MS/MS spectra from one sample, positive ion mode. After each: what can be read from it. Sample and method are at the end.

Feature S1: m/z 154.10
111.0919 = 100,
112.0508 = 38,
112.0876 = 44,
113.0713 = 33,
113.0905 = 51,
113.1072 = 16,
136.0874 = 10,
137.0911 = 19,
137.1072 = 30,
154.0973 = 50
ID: Unassigned. Eluted at 692 s.

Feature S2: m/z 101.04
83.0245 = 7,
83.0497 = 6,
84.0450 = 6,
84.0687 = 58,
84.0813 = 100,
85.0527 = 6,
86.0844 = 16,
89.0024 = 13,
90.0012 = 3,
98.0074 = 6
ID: Not annotated. Eluted at 694 s.

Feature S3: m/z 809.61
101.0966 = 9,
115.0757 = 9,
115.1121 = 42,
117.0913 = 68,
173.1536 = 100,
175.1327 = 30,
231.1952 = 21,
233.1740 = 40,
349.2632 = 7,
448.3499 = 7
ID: Fragments with one fitting formula: 117.0913 C6H13O2+, 115.1121 C7H15O+, 115.0757 C6H11O2+, 101.0966 C6H13O+. Eluted at 695 s.

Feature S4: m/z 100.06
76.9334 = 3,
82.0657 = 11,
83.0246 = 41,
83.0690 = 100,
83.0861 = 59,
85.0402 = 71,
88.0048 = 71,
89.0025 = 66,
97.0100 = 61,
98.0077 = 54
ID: Unassigned. Eluted at 700 s.

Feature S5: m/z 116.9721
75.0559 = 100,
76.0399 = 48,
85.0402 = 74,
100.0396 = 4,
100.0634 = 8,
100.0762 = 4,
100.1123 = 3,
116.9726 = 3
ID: No confident match or formula. Eluted at 705 s.

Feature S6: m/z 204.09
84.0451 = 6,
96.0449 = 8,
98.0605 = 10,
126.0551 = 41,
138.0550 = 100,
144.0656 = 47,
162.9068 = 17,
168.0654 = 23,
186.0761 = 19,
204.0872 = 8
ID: Fragments with one fitting formula: 138.0550 C7H8NO2+, 98.0605 C5H8NO+, 96.0449 C5H6NO+, 84.0451 C4H6NO+. Eluted at 712 s.

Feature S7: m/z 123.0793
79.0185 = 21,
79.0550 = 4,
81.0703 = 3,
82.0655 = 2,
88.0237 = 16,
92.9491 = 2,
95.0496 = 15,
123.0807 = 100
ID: Fragments with one fitting formula: 95.0496 C6H7O+, 82.0655 C5H8N+, 81.0703 C6H9+, 79.0550 C6H7+, 79.0185 C5H3O+. Eluted at 713 s.

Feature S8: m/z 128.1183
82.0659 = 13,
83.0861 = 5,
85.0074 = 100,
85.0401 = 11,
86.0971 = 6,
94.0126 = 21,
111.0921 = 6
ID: Fragments with one fitting formula: 111.0921 C6H11N2+, 86.0971 C5H12N+, 83.0861 C6H11+, 82.0659 C5H8N+. Eluted at 714 s.

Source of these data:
Species: Homo sapiens
MS platform: Q Exactive
Sample: method: Q Exactive; material: feces
Project: AMG SeedGrant
